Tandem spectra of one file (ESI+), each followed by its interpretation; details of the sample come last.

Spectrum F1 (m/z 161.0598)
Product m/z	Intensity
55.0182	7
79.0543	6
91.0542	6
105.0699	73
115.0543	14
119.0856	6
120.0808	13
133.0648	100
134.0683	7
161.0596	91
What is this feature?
Ranked ion formulas (unconfirmed): C10H9O2+ 0.93. If C10H9O2+: main product ions: 133.0648 C9H9O+, 115.0543 C9H7+, 105.0699 C8H9+, 91.0542 C7H7+, 79.0543 C6H7+, 55.0182 C3H3O+. Precursor loses CO to 133.0648, CH2O2 to 115.0543. RT = 167 s

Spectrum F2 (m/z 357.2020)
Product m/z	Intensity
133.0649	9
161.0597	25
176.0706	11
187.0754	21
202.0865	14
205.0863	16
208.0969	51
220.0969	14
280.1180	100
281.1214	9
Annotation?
Best ion formula, uncertain: C17H29N2O6+. Confidence 0.58. RT = 164 s.
Fragment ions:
  133.0649 = C9H9O+
  161.0597 = C10H9O2+
  176.0706 = C10H10NO2+
  187.0754 = C12H11O2+
  208.0969 = C11H14NO3+
  280.1180 = C14H18NO5+ loss of C3H11NO

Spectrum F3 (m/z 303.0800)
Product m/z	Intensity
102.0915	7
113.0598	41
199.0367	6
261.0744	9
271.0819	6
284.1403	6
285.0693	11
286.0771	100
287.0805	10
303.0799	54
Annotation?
Ranked ion formulas (unconfirmed): C15H15N2O3S+ 0.77. Top candidate: [M+H]+ of C15H14N2O3S. If C15H15N2O3S+: peaks explained: 285.0693 C15H13N2O2S+, 113.0598 C6H9O2+. Precursor loses H2O to 285.0693. RT = 167 s

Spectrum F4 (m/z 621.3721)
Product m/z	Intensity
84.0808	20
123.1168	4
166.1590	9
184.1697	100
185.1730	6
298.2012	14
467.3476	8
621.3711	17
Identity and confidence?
Small ions: 166.1590 C11H20N+, 84.0808 C5H10N+. Commonly read as 84.0808 (lysine or pipecolate immonium), though other structures fit. RT = 166 s

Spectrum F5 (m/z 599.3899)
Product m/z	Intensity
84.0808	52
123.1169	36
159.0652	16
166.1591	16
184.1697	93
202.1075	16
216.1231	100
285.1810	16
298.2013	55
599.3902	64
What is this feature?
Best ion formula, uncertain: C31H55N2O9+. Confidence 0.67. RT = 165 s.
Fragment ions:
  84.0808 = C5H10N+
  123.1169 = C9H15+
  159.0652 = C7H11O4+
  166.1591 = C11H20N+
  184.1697 = C11H22NO+
  202.1075 = C9H16NO4+
  216.1231 = C10H18NO4+
  285.1810 = C14H25N2O4+
  298.2013 = C16H28NO4+
  599.3902 = C31H55N2O9+ (precursor)

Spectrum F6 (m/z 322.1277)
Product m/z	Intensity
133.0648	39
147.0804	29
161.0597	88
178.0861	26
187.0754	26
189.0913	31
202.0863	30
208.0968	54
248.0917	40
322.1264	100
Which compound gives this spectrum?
Ranked ion formulas (unconfirmed): C16H20NO6+ 0.86. Top candidate: [M+H]+ of C16H19NO6. If C16H20NO6+: main product ions: 248.0917 C13H14NO4+, 208.0968 C11H14NO3+, 202.0863 C12H12NO2+, 189.0913 C12H13O2+, 187.0754 C12H11O2+, 178.0861 C10H12NO2+, 161.0597 C10H9O2+, 147.0804 C10H11O+, 133.0648 C9H9O+. RT = 165 s

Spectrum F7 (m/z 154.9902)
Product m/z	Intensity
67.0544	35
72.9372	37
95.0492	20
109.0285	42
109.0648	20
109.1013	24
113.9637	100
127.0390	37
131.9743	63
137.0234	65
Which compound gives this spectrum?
Probably not a sample metabolite as such: iron adduct ion, FeC4H7N2O+. Confidence 0.93. RT = 164 s

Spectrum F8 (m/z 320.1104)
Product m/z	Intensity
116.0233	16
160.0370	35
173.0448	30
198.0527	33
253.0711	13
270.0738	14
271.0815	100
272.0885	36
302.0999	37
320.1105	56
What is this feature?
Best ion formula, uncertain: C14H19NNaO6+. This ion alone may not settle the call. Confidence 0.54. RT = 167 s.
Fragment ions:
  116.0233 = C6H5NaO+•
  160.0370 = C7H7NNaO2+
  173.0448 = C7H9O5+
  198.0527 = C10H9NNaO2+
  253.0711 = C12H13O6+ loss of C2H6NNa
  272.0885 = C13H15NNaO4+ loss of CH4O2
  302.0999 = C14H17NNaO5+ loss of H2O
  320.1105 = C14H19NNaO6+ (precursor)

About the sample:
Organism or sample type: Alternaria
MS platform: Q Exactive
Preparation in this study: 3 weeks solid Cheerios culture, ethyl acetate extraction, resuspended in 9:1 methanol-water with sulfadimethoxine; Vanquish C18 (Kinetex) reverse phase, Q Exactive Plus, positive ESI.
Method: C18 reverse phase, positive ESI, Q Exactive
Material: fungal culture extract
Extract: ethyl acetate
Time: 3 weeks
Study: Chemical and Genetic Fungal Diversity
Accession: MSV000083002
